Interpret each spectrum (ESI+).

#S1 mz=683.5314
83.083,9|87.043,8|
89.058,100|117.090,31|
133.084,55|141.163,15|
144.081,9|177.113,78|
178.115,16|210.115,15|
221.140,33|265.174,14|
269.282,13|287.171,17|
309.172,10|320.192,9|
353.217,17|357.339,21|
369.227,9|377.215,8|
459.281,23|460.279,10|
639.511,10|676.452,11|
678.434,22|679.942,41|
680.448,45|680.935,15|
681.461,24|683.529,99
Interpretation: Tentative composition C36H75O11+. A better scan would help confirm this. It comes off at 461 s.

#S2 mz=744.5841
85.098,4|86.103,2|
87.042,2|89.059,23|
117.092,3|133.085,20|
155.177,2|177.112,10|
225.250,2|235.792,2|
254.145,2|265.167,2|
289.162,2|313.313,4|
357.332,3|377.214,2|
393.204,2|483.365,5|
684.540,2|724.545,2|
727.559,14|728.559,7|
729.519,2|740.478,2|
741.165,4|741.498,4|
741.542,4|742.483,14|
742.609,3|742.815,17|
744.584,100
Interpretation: Tentative composition C38H82NO12+. A better scan would help confirm this. It comes off at 459 s.

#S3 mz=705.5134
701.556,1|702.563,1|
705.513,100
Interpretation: Tentative composition C36H74NaO11+. This ion alone may not settle the call. It comes off at 461 s.

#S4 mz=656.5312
83.083,2|85.100,5|
87.042,1|89.058,20|
90.061,1|133.085,17|
134.089,2|141.160,1|
161.121,1|177.112,7|
178.117,1|195.122,1 (C8H19O5+)|
221.138,3|227.128,1 (C12H19O4+)|
232.129,1|265.167,2|
269.284,1 (C18H37O+)|276.154,1|
283.268,1|309.193,3 (C17H27NO4+•)|
313.309,3 (C20H41O2+)|357.338,2|
415.250,3|416.265,2|
437.225,1|595.478,2 (C32H67O9+ loss of C2H7NO)|
639.502,25 (C34H71O10+ loss of NH3)|639.584,1|
640.505,13|641.502,2|
647.400,1|653.446,3|
654.386,1|654.444,4|
654.947,3|656.531,100 (C34H74NO10+ (precursor))
Interpretation: Likely formula C34H70O10 ([M+NH4]+, ion C34H74NO10+). It comes off at 461 s.
Ranked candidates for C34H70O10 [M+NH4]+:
  CCCCCCCCCCCCCCCCOCCOCCOCCOCCOCCOCCOCCOCCOCCO (20%)
  other (80%)

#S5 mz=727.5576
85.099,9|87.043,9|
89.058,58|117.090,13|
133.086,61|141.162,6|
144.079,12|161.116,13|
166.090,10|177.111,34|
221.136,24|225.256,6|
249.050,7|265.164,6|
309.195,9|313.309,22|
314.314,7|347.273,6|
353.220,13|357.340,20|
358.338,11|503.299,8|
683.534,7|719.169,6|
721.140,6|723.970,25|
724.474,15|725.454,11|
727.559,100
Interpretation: Tentative composition C38H79O12+. A better scan would help confirm this. It comes off at 459 s.

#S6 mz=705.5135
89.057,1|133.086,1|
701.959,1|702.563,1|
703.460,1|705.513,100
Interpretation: Tentative composition C36H74NaO11+. This ion alone may not settle the call. It comes off at 460 s.

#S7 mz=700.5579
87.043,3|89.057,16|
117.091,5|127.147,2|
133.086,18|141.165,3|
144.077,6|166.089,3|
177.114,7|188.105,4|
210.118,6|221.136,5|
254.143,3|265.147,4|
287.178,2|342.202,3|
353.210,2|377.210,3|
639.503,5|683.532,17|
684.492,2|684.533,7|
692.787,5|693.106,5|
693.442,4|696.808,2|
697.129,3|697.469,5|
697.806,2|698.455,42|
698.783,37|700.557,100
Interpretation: Tentative composition C36H78NO11+. It comes off at 461 s.

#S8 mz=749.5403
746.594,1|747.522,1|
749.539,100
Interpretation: Tentative composition C38H78NaO12+. This ion alone may not settle the call. It comes off at 460 s.
